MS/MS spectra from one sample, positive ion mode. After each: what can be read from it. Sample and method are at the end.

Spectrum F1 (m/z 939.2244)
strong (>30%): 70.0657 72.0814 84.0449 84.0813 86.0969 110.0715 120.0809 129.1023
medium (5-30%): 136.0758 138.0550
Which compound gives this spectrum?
Fragments with one fitting formula: 138.0550 C7H8NO2+, 136.0758 C8H10NO+, 129.1023 C6H13N2O+, 120.0809 C8H10N+, 110.0715 C5H8N3+, 86.0969 C5H12N+, 84.0813 C5H10N+, 84.0449 C4H6NO+. Often a marker: 136.0758 (tyrosine immonium), 120.0809 (phenylalanine immonium), 110.0715 (histidine immonium); isomers are possible. Retention time: 2.6 min.

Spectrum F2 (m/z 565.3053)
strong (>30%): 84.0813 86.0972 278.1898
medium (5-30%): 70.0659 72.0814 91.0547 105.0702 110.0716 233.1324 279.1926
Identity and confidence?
Fragments with one fitting formula: 110.0716 C5H8N3+, 105.0702 C8H9+, 84.0813 C5H10N+. Often a marker: 84.0813 (lysine or pipecolate immonium); isomers are possible. Retention time: 2.7 min.

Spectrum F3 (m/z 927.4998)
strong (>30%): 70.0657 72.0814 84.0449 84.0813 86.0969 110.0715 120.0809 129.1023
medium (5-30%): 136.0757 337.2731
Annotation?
Fragments with one fitting formula: 136.0757 C8H10NO+, 129.1023 C6H13N2O+, 120.0809 C8H10N+, 110.0715 C5H8N3+, 86.0969 C5H12N+, 84.0813 C5H10N+, 84.0449 C4H6NO+. Often a marker: 136.0757 (tyrosine immonium), 120.0809 (phenylalanine immonium), 110.0715 (histidine immonium); isomers are possible. Retention time: 2.8 min.

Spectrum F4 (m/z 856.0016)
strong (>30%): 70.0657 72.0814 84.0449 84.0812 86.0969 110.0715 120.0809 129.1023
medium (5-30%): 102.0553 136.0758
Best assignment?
Fragments with one fitting formula: 136.0758 C8H10NO+, 129.1023 C6H13N2O+, 120.0809 C8H10N+, 110.0715 C5H8N3+, 102.0553 C4H8NO2+, 86.0969 C5H12N+, 84.0812 C5H10N+, 84.0449 C4H6NO+. Often a marker: 136.0758 (tyrosine immonium), 120.0809 (phenylalanine immonium), 110.0715 (histidine immonium); isomers are possible. Retention time: 2.5 min.

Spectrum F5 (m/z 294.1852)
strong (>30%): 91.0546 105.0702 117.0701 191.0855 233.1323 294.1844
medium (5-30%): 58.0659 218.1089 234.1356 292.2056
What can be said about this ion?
[M+H]+ of C20H23NO, probably Amitriptylinoxide, C[N+](C)([O-])CCC=C1c2ccccc2CCc2ccccc21. (p = 0.82). Retention time: 2.5 min.
Ranked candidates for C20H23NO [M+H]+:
  Amitriptylinoxide, C[N+](C)([O-])CCC=C1c2ccccc2CCc2ccccc21: 0.82
  not listed: 0.18
Annotated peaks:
  294.1844 C20H24NO+ (precursor)
  233.1323 C18H17+ (*CCC=C1c2ccccc2CCc2ccccc21)
  218.1089 C17H14+•
  191.0855 C15H11+
  117.0701 C9H9+
  105.0702 C8H9+
  91.0546 C7H7+ benzyl/tropylium
  58.0659 C3H8N+ dimethyliminium

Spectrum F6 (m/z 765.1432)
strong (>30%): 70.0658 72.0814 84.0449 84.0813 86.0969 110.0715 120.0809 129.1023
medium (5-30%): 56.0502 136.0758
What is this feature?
Fragments with one fitting formula: 136.0758 C8H10NO+, 129.1023 C6H13N2O+, 120.0809 C8H10N+, 110.0715 C5H8N3+, 86.0969 C5H12N+, 84.0813 C5H10N+, 84.0449 C4H6NO+. Often a marker: 136.0758 (tyrosine immonium), 120.0809 (phenylalanine immonium), 110.0715 (histidine immonium); isomers are possible. Retention time: 2.6 min.

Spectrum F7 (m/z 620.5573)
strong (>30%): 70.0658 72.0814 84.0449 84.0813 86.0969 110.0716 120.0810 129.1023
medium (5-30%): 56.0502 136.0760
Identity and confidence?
Fragments with one fitting formula: 136.0760 C8H10NO+, 129.1023 C6H13N2O+, 120.0810 C8H10N+, 110.0716 C5H8N3+, 86.0969 C5H12N+, 84.0813 C5H10N+, 84.0449 C4H6NO+. Often a marker: 136.0760 (tyrosine immonium), 120.0810 (phenylalanine immonium), 110.0716 (histidine immonium); isomers are possible. Retention time: 2.6 min.

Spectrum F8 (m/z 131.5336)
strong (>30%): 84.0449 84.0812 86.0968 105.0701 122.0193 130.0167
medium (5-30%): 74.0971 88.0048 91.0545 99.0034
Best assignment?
Unassigned. Retention time: 2.8 min.

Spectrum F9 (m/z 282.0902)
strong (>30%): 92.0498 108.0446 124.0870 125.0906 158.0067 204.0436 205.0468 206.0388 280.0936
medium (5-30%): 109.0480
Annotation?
Precursor loses C6H6 to 204.0436. Fragments with one fitting formula: 124.0870 C6H10N3+, 108.0446 C6H6NO+, 92.0498 C6H6N+. Retention time: 2.4 min.

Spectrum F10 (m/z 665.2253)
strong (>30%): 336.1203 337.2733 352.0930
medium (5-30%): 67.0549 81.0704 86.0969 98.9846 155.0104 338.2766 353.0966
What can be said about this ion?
Fragments with one fitting formula: 86.0969 C5H12N+. Retention time: 2.8 min.

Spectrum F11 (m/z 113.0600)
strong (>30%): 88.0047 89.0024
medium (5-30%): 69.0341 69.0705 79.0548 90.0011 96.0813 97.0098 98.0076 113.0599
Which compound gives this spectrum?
Best ion formula, uncertain: C6H9O2+. This spectrum alone may not be enough to confirm it. Some main peaks are unassigned, so the spectrum may be mixed. Retention time: 2.6 min.

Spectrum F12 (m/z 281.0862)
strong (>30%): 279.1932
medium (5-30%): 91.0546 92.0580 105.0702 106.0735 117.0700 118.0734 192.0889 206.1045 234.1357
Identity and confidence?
Fragments with one fitting formula: 117.0700 C9H9+, 105.0702 C8H9+, 91.0546 C7H7+. Often a marker: 91.0546 (benzyl or tropylium); isomers are possible. Retention time: 2.6 min.

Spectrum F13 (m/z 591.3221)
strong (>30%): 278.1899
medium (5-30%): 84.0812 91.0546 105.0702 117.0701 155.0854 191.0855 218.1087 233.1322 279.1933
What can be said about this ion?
Best ion formula, uncertain: C38H43N2O4+. (p = 0.71). Retention time: 2.7 min.
Annotated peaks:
  278.1899 C20H24N+
  233.1322 C18H17+
  191.0855 C15H11+
  155.0854 C12H11+
  117.0701 C9H9+
  105.0702 C8H9+
  91.0546 C7H7+
  84.0812 C5H10N+

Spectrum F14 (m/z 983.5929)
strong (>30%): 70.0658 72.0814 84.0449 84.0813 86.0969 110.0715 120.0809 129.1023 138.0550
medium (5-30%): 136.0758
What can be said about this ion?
Fragments with one fitting formula: 138.0550 C7H8NO2+, 136.0758 C8H10NO+, 129.1023 C6H13N2O+, 120.0809 C8H10N+, 110.0715 C5H8N3+, 86.0969 C5H12N+, 84.0813 C5H10N+, 84.0449 C4H6NO+. Often a marker: 136.0758 (tyrosine immonium), 120.0809 (phenylalanine immonium), 110.0715 (histidine immonium); isomers are possible. Retention time: 2.6 min.

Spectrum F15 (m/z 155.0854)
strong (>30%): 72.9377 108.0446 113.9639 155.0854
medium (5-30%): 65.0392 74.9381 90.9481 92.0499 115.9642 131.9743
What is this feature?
The ion is C12H11+. Possibly formed in the source. Some main peaks are unassigned, so the spectrum may be mixed. Retention time: 2.5 min.

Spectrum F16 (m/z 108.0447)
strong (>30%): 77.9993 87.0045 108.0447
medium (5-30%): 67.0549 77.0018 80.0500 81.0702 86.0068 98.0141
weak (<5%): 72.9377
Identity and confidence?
Best ion formula, uncertain: C6H6NO+. Possibly formed in the source. Some main peaks are unassigned, so the spectrum may be mixed. Retention time: 2.6 min.

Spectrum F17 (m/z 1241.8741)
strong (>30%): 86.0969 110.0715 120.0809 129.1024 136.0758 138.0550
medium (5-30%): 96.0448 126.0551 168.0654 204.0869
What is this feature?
Fragments with one fitting formula: 168.0654 C8H10NO3+, 138.0550 C7H8NO2+, 136.0758 C8H10NO+, 129.1024 C6H13N2O+, 126.0551 C6H8NO2+, 120.0809 C8H10N+, 110.0715 C5H8N3+, 96.0448 C5H6NO+, 86.0969 C5H12N+. Often a marker: 136.0758 (tyrosine immonium), 120.0809 (phenylalanine immonium), 110.0715 (histidine immonium); isomers are possible. Retention time: 2.6 min.

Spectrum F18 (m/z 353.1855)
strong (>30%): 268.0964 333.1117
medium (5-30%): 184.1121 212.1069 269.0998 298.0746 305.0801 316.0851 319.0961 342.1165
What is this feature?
[M+H]+ of C21H24N2O3, probably O=C(c1cc2cc3c4c(c2oc1=O)CCCN4CCC3)N1CCCCC1. Some main peaks are unassigned, so the spectrum may be mixed. Retention time: 2.8 min.

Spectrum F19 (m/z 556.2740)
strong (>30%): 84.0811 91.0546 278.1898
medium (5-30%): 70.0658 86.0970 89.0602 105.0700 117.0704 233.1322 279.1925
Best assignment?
Fragments with one fitting formula: 117.0704 C9H9+, 105.0700 C8H9+, 91.0546 C7H7+, 89.0602 C4H9O2+, 84.0811 C5H10N+. Often a marker: 91.0546 (benzyl or tropylium), 89.0602 (polyethylene glycol unit), 84.0811 (lysine or pipecolate immonium); isomers are possible. Retention time: 2.5 min.

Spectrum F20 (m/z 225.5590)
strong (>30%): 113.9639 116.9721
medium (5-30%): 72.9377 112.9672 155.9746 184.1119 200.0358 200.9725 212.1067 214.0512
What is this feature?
Likely inorganic or metal-containing ion. (p = 0.80). Retention time: 2.8 min.

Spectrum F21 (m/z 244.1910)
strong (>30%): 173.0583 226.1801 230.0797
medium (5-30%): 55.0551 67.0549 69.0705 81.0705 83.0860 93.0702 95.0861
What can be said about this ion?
The ion is C13H26NO3+. (p = 0.98). Retention time: 2.6 min.
Annotated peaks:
  226.1801 C13H24NO2+ (loss of H2O)
  95.0861 C7H11+
  93.0702 C7H9+
  83.0860 C6H11+
  81.0705 C6H9+
  69.0705 C5H9+
  67.0549 C5H7+
  55.0551 C4H7+

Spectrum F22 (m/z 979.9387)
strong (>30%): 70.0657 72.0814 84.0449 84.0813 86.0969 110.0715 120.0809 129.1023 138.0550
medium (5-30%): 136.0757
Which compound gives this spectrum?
Fragments with one fitting formula: 138.0550 C7H8NO2+, 136.0757 C8H10NO+, 129.1023 C6H13N2O+, 120.0809 C8H10N+, 110.0715 C5H8N3+, 86.0969 C5H12N+, 84.0813 C5H10N+, 84.0449 C4H6NO+. Often a marker: 136.0757 (tyrosine immonium), 120.0809 (phenylalanine immonium), 110.0715 (histidine immonium); isomers are possible. Retention time: 2.6 min.

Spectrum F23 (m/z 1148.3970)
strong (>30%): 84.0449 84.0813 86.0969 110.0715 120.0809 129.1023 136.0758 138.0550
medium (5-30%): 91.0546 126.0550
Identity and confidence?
Fragments with one fitting formula: 138.0550 C7H8NO2+, 136.0758 C8H10NO+, 129.1023 C6H13N2O+, 126.0550 C6H8NO2+, 120.0809 C8H10N+, 110.0715 C5H8N3+, 91.0546 C7H7+, 86.0969 C5H12N+, 84.0813 C5H10N+, 84.0449 C4H6NO+. Often a marker: 136.0758 (tyrosine immonium), 120.0809 (phenylalanine immonium), 110.0715 (histidine immonium); isomers are possible. Retention time: 2.5 min.

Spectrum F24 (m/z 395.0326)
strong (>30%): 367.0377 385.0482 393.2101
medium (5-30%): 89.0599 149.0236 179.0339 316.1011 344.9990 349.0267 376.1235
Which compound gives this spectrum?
Precursor loses CO to 367.0377. Fragments with one fitting formula: 89.0599 C4H9O2+. Often a marker: 89.0599 (polyethylene glycol unit); isomers are possible. Retention time: 2.5 min.

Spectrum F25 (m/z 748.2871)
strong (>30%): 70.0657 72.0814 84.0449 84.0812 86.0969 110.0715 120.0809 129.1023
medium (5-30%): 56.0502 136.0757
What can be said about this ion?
Fragments with one fitting formula: 136.0757 C8H10NO+, 129.1023 C6H13N2O+, 120.0809 C8H10N+, 110.0715 C5H8N3+, 86.0969 C5H12N+, 84.0812 C5H10N+, 84.0449 C4H6NO+. Often a marker: 136.0757 (tyrosine immonium), 120.0809 (phenylalanine immonium), 110.0715 (histidine immonium); isomers are possible. Retention time: 2.7 min.

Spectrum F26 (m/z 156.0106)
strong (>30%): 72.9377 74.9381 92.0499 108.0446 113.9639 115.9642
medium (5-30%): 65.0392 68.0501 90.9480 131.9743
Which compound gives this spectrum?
C6H6NO2S+; most likely C6H5NO2S as [M+H]+. No structure assigned. (p = 0.80). Retention time: 2.6 min.
Annotated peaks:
  113.9639 C3NO2S+ (loss of C3H6)
  108.0446 C6H6NO+ (loss of OS)
  92.0499 C6H6N+ (loss of O2S)
  68.0501 C4H6N+ (loss of C2O2S)
  65.0392 C5H5+ (loss of CHNO2S)

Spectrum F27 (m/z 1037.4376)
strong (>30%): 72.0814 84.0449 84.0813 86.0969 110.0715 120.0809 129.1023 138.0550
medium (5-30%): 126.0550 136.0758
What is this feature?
Fragments with one fitting formula: 138.0550 C7H8NO2+, 136.0758 C8H10NO+, 129.1023 C6H13N2O+, 126.0550 C6H8NO2+, 120.0809 C8H10N+, 110.0715 C5H8N3+, 86.0969 C5H12N+, 84.0813 C5H10N+, 84.0449 C4H6NO+. Often a marker: 136.0758 (tyrosine immonium), 120.0809 (phenylalanine immonium), 110.0715 (histidine immonium); isomers are possible. Retention time: 2.8 min.

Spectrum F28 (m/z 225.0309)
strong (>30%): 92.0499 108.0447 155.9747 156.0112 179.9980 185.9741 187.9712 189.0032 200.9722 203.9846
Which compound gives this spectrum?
Not annotated. Retention time: 2.5 min.

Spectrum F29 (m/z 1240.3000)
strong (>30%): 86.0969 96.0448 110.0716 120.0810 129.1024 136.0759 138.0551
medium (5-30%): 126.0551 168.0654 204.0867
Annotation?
Fragments with one fitting formula: 168.0654 C8H10NO3+, 138.0551 C7H8NO2+, 136.0759 C8H10NO+, 129.1024 C6H13N2O+, 126.0551 C6H8NO2+, 120.0810 C8H10N+, 110.0716 C5H8N3+, 96.0448 C5H6NO+, 86.0969 C5H12N+. Often a marker: 136.0759 (tyrosine immonium), 120.0810 (phenylalanine immonium), 110.0716 (histidine immonium); isomers are possible. Retention time: 2.8 min.

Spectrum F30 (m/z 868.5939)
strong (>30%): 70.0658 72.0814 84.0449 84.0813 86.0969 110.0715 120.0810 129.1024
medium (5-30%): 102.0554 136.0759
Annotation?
Fragments with one fitting formula: 136.0759 C8H10NO+, 129.1024 C6H13N2O+, 120.0810 C8H10N+, 110.0715 C5H8N3+, 102.0554 C4H8NO2+, 86.0969 C5H12N+. Often a marker: 136.0759 (tyrosine immonium), 120.0810 (phenylalanine immonium), 110.0715 (histidine immonium); isomers are possible. Retention time: 2.8 min.

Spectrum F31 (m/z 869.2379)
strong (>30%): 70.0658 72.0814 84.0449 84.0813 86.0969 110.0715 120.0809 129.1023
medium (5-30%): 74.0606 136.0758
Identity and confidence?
Fragments with one fitting formula: 136.0758 C8H10NO+, 129.1023 C6H13N2O+, 120.0809 C8H10N+, 110.0715 C5H8N3+, 86.0969 C5H12N+, 84.0813 C5H10N+, 84.0449 C4H6NO+. Often a marker: 136.0758 (tyrosine immonium), 120.0809 (phenylalanine immonium), 110.0715 (histidine immonium); isomers are possible. Retention time: 2.6 min.

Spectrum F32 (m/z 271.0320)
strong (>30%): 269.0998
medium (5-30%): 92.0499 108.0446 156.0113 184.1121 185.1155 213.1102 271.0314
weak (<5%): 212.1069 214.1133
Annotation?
The ion is C9H11N4O2S2+. Some main peaks are unassigned, so the spectrum may be mixed. Retention time: 2.7 min.

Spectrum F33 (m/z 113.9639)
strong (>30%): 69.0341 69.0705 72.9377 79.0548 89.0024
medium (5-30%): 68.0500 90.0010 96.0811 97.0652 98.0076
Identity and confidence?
No confident match or formula. Retention time: 2.6 min.

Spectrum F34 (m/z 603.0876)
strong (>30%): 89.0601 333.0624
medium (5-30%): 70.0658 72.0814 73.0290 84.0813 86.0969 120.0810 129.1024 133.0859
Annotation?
Fragments with one fitting formula: 133.0859 C6H13O3+, 129.1024 C6H13N2O+, 120.0810 C8H10N+, 89.0601 C4H9O2+, 86.0969 C5H12N+, 84.0813 C5H10N+. Often a marker: 133.0859 (polyethylene glycol unit), 89.0601 (polyethylene glycol unit), 86.0969 (leucine or isoleucine immonium); isomers are possible. Retention time: 2.5 min.

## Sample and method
Organism: Mus musculus
Acquired on: Q Exactive
Preparation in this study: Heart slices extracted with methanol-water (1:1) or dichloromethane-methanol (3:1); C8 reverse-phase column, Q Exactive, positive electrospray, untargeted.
Method: C8 column, positive mode, Q Exactive
Run type: standard
Dataset: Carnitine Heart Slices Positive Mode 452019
